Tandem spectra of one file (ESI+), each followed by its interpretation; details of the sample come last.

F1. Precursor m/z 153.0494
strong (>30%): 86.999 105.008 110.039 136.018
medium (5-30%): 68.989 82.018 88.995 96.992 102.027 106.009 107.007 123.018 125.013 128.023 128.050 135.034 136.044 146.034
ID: Losses from the precursor: C2H6O to 107.007. Eluted at 0.5 min.

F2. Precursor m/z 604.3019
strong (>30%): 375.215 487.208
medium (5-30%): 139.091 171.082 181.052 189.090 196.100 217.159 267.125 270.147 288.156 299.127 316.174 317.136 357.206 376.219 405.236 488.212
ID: Tentative composition C29H42N5O9+. The call may need more than this one scan. Eluted at 3.0 min.
Peak formulas, by exact mass: m/z 171.082 C12H11O+; m/z 189.090 C7H13N2O4+; m/z 270.147 C12H20N3O4+; m/z 375.215 C17H31N2O7+; m/z 405.236 C17H33N4O7+; m/z 487.208 C25H31N2O8+
Structure candidates for C29H41N5O9 [M+H]+, most likely first: beta-casochemotide-1, CC(C)C(NC(=O)C1CCCN1C(=O)C(N)Cc1ccc(O)cc1)C(=O)NC(CCC(=O)O)C(=O)N1CCCC1C(=O)O (37%); something else (63%)

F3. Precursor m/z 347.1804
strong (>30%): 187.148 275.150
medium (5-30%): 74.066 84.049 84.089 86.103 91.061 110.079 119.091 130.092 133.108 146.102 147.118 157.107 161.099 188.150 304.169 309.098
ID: Fragments with one fitting formula: 147.118 C11H15+. Candidate ion formulas, none certain: C19H27N2O2S+, score 0.08. Eluted at 3.4 min.

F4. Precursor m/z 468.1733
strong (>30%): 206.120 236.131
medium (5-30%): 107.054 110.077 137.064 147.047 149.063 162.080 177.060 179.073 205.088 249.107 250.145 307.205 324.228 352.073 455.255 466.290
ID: Candidate ion formulas, none certain: C23H31KN3O3S+, score 0.70. The first would be C23H31N3O3S as [M+K]+. Assuming C23H31KN3O3S+: fragment formulas: 250.145 C14H20NO3+, 205.088 C12H13O3+, 177.060 C7H13O3S+, 137.064 C5H13O2S+, 107.054 C4H11OS+. Eluted at 3.6 min.

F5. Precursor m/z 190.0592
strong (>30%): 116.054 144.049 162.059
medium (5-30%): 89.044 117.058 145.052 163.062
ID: Probably not a sample metabolite as such: aluminium adduct ion, AlC10H11O2+. Eluted at 3.7 min.

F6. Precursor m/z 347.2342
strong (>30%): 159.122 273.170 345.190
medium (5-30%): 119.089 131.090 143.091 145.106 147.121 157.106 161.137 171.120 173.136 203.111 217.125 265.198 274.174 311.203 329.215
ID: Tentative composition C20H31N2O3+. The call may need more than this one scan. Much of the strong signal is not assigned to this ion. Eluted at 4.0 min.

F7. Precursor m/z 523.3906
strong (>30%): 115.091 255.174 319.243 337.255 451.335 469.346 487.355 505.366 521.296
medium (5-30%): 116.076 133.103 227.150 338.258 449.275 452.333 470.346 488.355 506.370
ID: Losses from the precursor: H2O + NH3 to 488.355. Fragments with one fitting formula: 133.103 C10H13+. Eluted at 4.6 min.

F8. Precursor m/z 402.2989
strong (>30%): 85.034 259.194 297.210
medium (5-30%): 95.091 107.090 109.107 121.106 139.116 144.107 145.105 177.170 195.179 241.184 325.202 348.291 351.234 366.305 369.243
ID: No confident match or formula. Eluted at 4.9 min.

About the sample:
Species: Mus musculus
MS platform: impact
Extract: 50% methanol
Time: day 49 post-infection
Latitude and longitude as deposited: 32.84 N, 117.26 W
Method: LC-MS C18 positive ESI, maXis Impact
Infection phase: post
Health: Chagas disease (infected)
Treatment: Trypanosoma cruzi infection (CL+Luc)
Material: feces
